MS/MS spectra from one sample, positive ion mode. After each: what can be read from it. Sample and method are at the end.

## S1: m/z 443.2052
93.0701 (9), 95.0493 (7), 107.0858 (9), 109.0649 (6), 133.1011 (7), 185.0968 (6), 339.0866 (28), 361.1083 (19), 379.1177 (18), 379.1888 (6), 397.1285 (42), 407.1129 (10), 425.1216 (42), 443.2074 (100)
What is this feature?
Best ion formula, uncertain: C25H31O7+. Another ion of the same compound would help confirm this. Some main peaks are unassigned, so the spectrum may be mixed. It comes off at 8.0 min.

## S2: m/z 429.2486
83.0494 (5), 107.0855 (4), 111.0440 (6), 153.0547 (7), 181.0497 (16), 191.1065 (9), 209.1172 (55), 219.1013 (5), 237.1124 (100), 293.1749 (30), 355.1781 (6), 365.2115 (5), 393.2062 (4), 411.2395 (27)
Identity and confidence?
C22H37O8+; most likely C22H36O8 as [M+H]+. No structure assigned. It comes off at 8.3 min.
Fragment ions: 83.0494 C5H7O+ | 107.0855 C8H11+ | 111.0440 C6H7O2+ | 153.0547 C8H9O3+ | 181.0497 C9H9O4+ | 191.1065 C12H15O2+ | 209.1172 C12H17O3+ | 219.1013 C13H15O3+ | 237.1124 C13H17O4+ | 293.1749 C17H25O4+

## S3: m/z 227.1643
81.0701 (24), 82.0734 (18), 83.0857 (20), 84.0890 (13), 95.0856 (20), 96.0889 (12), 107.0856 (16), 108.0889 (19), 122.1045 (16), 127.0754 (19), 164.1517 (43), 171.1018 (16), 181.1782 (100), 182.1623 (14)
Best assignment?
C13H23O3+; most likely C13H22O3 as [M+H]+. No structure assigned. It comes off at 9.1 min.

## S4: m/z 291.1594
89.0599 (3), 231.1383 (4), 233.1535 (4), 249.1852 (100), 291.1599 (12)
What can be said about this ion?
Ion formula C17H23O4+; adduct and structure open. This scan alone may not settle the call. Some main peaks are unassigned, so the spectrum may be mixed. It comes off at 10.2 min.

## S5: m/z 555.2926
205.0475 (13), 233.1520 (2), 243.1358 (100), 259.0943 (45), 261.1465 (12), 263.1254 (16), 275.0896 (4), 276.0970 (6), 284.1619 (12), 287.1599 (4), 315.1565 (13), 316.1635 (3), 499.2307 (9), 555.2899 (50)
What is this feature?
C30H44NaO8+; most likely C30H44O8 as [M+Na]+. No structure assigned. This scan alone may not settle the call. It comes off at 10.9 min.
Fragment ions: 205.0475 C9H10NaO4+ | 243.1358 C14H20NaO2+ | 259.0943 C13H16NaO4+ | 261.1465 C14H22NaO3+ | 263.1254 C13H20NaO4+ | 284.1619 C15H24O5+• | 315.1565 C17H24NaO4+ | 499.2307 C26H36NaO8+ (C4H8 lost) | 555.2899 precursor

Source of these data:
Source given for the study: environmental samples
Mass spectrometer: Q Exactive
Preparation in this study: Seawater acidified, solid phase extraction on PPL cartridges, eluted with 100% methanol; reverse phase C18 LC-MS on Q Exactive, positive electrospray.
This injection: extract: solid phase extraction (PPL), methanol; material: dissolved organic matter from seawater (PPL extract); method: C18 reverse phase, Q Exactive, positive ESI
Study: Lab ETNP 2017 and 2018
MassIVE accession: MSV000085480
